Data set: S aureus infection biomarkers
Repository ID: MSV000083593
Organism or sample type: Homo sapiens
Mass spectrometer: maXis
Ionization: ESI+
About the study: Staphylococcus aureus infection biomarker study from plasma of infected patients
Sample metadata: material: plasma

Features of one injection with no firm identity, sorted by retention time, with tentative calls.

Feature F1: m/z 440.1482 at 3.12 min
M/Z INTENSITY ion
106.0647 100 C7H8N+
114.0360 37 C5H8NS+
118.0638 31 C8H8N+
146.0587 45 C9H8NO+
160.0423 92 C6H10NO2S+
164.0702 21 C9H10NO2+
173.0704 65 C10H9N2O+
175.0862 19 C10H11N2O+
185.0570 38 C10H7N3O+•
187.0530 65
200.0377 40 C8H10NO3S+
201.0646 95 C11H9N2O2+
213.0663 46
218.0263 20 C11H8NO2S+
219.0768 31 C11H11N2O3+
236.0907 83 C12H14NO4+
259.0739 71
264.0838 34 C17H14NS+ loss of C2H12N2O7
287.0818 20 C18H11N2O2+ loss of CH15NO5S
305.0866 30 C15H15NO6+•
333.0900 67 C16H17N2O4S+ loss of C3H9NO3
343.1273 24 C18H19N2O5+ loss of CH7NO2S
Assignment: Ion C19H26N3O7S+, likely [M+H]+ of C19H25N3O7S; structure open.

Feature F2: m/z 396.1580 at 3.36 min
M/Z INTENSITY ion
106.0641 69 C7H8N+
114.0368 27 C5H8NS+
118.0643 25 C8H8N+
141.0647 19 C6H9N2O2+
146.0587 25 C9H8NO+
160.0425 84 C6H10NO2S+
173.0711 53 C10H9N2O+
175.0863 16 C10H11N2O+
185.0693 15 C11H9N2O+
187.0534 50
192.1016 100 C11H14NO2+
200.0382 35
201.0657 74 C11H9N2O2+ loss of C7H17NO3S
213.0655 41 C12H9N2O2+ loss of C6H17NO3S
218.0253 18 C11H8NO2S+ loss of C7H18N2O3
219.0758 25 C11H11N2O3+ loss of C7H15NO2S
220.0960 18 C12H14NO3+ loss of C6H12N2O2S
247.1068 27 C13H15N2O3+ loss of C5H11NO2S
259.0710 54 C13H11N2O4+ loss of C5H15NOS
261.0884 23 C10H17N2O4S+ loss of C8H9NO
299.1385 18 C17H19N2O3+ loss of CH7NO2S
333.0890 31 C16H17N2O4S+ loss of C2H9NO
Assignment: Ion C18H26N3O5S+, likely [M+H]+ of C18H25N3O5S; structure open. Likely class: Carboxylic acids and derivatives.
Chance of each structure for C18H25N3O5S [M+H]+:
CCOC(=O)C(NC(=O)C(N)c1ccccc1)C1NC(C(=O)O)C(C)(C)S1 (in silico) 0.21
not listed 0.79

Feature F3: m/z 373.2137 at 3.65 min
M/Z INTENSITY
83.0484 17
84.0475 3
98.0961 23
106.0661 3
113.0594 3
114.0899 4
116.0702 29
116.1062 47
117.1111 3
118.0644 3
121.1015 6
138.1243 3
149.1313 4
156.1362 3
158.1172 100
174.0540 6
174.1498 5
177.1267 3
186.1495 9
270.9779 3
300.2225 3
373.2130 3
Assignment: Low-mass fragments fit 158.1172 C8H16NO2+, 121.1015 C9H13+, 116.0702 C5H10NO2+, 98.0961 C6H12N+. Candidate ion formulas, none certain: C18H33N2O4S+ (77% of fragment height).

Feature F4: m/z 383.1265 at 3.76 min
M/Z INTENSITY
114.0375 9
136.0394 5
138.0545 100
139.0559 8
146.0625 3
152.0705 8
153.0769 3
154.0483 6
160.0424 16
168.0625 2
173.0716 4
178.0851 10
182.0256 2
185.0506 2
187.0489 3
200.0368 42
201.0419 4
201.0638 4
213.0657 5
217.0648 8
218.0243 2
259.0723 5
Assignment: Low-mass fragments fit 152.0705 C8H10NO2+, 138.0545 C7H8NO2+. Candidate ion formulas, none certain: C17H23N2O6S+ (91% of fragment height).

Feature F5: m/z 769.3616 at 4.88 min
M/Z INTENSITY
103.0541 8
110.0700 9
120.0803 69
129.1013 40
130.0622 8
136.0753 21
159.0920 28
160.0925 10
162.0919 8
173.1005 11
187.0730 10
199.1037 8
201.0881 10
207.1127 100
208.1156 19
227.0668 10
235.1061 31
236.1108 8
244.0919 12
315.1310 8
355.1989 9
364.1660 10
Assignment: Low-mass fragments fit 136.0753 C8H10NO+, 120.0803 C8H10N+, 110.0700 C5H8N3+, 103.0541 C8H7+. Often a marker: 136.0753 (tyrosine immonium), 120.0803 (phenylalanine immonium); isomers are possible.

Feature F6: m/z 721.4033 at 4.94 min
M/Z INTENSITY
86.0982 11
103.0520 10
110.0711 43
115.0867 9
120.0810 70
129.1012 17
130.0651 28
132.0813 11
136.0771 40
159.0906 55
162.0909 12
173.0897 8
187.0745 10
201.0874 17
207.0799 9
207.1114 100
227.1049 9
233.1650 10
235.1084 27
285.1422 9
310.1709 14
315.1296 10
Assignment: Low-mass fragments fit 159.0906 C10H11N2+, 130.0651 C9H8N+, 120.0810 C8H10N+, 115.0867 C5H11N2O+. Often a marker: 159.0906 (tryptophan immonium), 130.0651 (indole methylene), 120.0810 (phenylalanine immonium); isomers are possible.

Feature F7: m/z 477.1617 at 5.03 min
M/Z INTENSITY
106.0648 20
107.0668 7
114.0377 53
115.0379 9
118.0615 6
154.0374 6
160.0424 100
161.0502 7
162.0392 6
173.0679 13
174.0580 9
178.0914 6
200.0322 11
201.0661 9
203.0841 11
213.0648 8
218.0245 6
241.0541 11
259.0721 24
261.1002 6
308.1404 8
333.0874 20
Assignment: Low-mass fragments fit 115.0379 C5H7O3+, 106.0648 C7H8N+.

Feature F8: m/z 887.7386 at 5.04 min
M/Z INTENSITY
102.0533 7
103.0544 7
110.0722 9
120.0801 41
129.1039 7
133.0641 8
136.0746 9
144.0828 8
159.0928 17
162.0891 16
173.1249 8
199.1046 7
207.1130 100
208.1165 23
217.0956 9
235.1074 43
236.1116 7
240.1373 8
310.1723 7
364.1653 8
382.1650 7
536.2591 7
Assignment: Low-mass fragments fit 120.0801 C8H10N+, 103.0544 C8H7+. Often a marker: 120.0801 (phenylalanine immonium); isomers are possible.
